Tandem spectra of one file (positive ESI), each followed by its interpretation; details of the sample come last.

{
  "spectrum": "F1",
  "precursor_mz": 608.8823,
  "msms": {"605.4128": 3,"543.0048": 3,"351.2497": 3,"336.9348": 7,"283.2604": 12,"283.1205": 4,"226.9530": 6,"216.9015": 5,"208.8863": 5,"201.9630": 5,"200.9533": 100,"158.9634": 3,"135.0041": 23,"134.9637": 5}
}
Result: Likely inorganic or metal-containing ion. Retention 9.0 min.

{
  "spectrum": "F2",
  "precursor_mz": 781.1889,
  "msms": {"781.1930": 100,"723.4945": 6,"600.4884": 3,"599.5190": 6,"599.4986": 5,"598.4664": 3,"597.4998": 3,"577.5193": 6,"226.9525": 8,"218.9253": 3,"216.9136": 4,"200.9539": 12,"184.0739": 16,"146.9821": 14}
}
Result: Likely siloxane background ion. A better scan would help confirm this. Retention 9.0 min.

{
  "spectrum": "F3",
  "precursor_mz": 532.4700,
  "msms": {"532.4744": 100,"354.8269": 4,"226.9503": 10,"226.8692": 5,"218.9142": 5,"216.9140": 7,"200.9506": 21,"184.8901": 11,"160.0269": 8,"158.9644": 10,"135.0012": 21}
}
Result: Tentative composition C34H62NO3+. A better scan would help confirm this. Retention 8.9 min.

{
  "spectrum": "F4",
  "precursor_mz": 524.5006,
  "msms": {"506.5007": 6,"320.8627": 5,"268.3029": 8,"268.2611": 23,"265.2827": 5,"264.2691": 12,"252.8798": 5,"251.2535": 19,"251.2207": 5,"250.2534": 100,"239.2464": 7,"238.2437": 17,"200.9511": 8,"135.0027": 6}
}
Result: Tentative composition C33H66NO3+. A better scan would help confirm this. Retention 9.2 min.
Assigned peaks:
250.2534 = C17H32N+
264.2691 = C18H34N+
268.2611 = C17H34NO+

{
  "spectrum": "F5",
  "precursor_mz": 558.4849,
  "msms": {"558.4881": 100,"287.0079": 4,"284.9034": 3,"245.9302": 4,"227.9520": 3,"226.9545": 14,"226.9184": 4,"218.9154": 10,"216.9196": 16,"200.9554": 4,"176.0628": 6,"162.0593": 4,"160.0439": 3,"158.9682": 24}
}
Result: Tentative composition C36H64NO3+. A better scan would help confirm this. Retention 9.0 min.

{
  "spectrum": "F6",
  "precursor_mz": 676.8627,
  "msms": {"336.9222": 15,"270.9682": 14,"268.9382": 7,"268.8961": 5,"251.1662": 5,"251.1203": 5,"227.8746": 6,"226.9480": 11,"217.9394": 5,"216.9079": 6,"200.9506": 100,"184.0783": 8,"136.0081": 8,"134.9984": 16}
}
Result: Likely inorganic or metal-containing ion. A better scan would help confirm this. Retention 9.1 min.

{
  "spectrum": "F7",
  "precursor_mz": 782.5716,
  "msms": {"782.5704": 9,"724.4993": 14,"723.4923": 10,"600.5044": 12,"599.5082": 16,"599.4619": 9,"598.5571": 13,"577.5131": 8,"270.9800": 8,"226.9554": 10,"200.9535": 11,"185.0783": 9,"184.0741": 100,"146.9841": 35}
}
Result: Likely the lipid PC 36:4 (C44H80NO8P, [M+H]+). A better scan would help confirm this. Retention 8.7 min.
Assigned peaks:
146.9841 = C4H4O4P+
598.5571 = C40H72NO2+ loss of C4H9O6P
599.5082 = C39H67O4+ loss of C5H14NO4P
723.4923 = C41H72O8P+ loss of C3H9N
782.5704 = C44H81NO8P+ (precursor)

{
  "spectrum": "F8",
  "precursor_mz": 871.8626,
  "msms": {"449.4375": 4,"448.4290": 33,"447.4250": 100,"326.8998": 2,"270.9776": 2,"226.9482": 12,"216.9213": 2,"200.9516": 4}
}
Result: [2M+Na]+ of C27H56N2O; probably 1-dodecyl-3-tetradecylurea, CCCCCCCCCCCCCCNC(=O)NCCCCCCCCCCCC or a near isomer. Likely class: Organic carbonic acids and derivatives. This ion alone may not settle the call. Retention 9.1 min.
Assigned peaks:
447.4250 = C27H56N2NaO+
449.4375 = C30H57O2+

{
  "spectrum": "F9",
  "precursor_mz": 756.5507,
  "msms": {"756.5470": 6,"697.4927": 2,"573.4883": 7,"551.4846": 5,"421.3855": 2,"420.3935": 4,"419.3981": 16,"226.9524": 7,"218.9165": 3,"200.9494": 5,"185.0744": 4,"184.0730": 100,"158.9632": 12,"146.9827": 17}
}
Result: Likely the lipid PC 34:3 (C42H78NO8P, [M+H]+). Retention 8.7 min.
Assigned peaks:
146.9827 = C4H4O4P+
184.0730 = C5H15NO4P+
551.4846 = C31H68O5P+
573.4883 = C37H65O4+ loss of C5H14NO4P
756.5470 = C42H79NO8P+ (precursor)

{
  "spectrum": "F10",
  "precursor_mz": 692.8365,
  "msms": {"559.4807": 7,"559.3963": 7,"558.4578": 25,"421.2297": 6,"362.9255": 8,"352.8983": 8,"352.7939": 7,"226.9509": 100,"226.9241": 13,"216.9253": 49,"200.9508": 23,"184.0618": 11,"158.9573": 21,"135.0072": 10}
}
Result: Likely inorganic or metal-containing ion. A better scan would help confirm this. Retention 9.0 min.

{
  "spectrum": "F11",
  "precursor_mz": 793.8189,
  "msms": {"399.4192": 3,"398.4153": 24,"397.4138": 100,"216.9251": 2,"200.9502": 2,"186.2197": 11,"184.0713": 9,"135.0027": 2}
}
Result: Tentative composition C50H105N4O2+. Retention 8.7 min.
Assigned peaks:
186.2197 = C12H28N+
397.4138 = C25H53N2O+

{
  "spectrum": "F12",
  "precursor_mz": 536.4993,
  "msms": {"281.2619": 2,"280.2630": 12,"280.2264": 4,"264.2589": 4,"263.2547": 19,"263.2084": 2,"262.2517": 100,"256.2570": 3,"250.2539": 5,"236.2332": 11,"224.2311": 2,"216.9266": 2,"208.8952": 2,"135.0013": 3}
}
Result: Tentative composition C34H66NO3+. This ion alone may not settle the call. Retention 9.0 min.
Assigned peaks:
250.2539 = C17H32N+
262.2517 = C18H32N+
280.2264 = C17H30NO2+
280.2630 = C18H34NO+

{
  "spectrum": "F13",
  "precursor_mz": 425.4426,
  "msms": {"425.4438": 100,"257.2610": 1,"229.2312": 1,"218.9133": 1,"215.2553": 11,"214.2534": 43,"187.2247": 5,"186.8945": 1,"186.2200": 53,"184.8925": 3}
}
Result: [M+H]+ of C27H56N2O; probably 1-dodecyl-3-tetradecylurea, CCCCCCCCCCCCCCNC(=O)NCCCCCCCCCCCC or a near isomer. Retention 9.1 min.
Ranked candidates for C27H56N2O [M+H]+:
1-dodecyl-3-tetradecylurea, CCCCCCCCCCCCCCNC(=O)NCCCCCCCCCCCC (0.75)
other (0.25)
Assigned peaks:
186.2200 = C12H28N+
214.2534 = C14H32N+
425.4438 = C27H57N2O+ (precursor)

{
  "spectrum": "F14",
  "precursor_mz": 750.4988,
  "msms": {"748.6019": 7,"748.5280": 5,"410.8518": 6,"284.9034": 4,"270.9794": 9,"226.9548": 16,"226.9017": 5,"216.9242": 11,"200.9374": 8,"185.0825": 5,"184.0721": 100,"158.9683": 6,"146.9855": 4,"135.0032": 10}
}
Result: A weak lead: PC 34:6, C42H72NO8P, [M+H]+. Retention 8.7 min.
Assigned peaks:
146.9855 = C4H4O4P+
158.9683 = CH4O7P+
184.0721 = C5H15NO4P+
185.0825 = C9H13O4+

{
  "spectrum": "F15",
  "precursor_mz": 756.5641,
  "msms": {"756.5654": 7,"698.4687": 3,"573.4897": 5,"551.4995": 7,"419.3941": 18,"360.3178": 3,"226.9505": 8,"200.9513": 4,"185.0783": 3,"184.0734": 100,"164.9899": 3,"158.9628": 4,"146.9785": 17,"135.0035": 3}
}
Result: Tentative composition C41H79N3O7P+. Retention 8.7 min.

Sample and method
Source given for the study: animalia
Mass spectrometer: maXis
Preparation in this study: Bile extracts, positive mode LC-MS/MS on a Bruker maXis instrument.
Material: bile
Method: positive mode LC-MS/MS, maXis
Data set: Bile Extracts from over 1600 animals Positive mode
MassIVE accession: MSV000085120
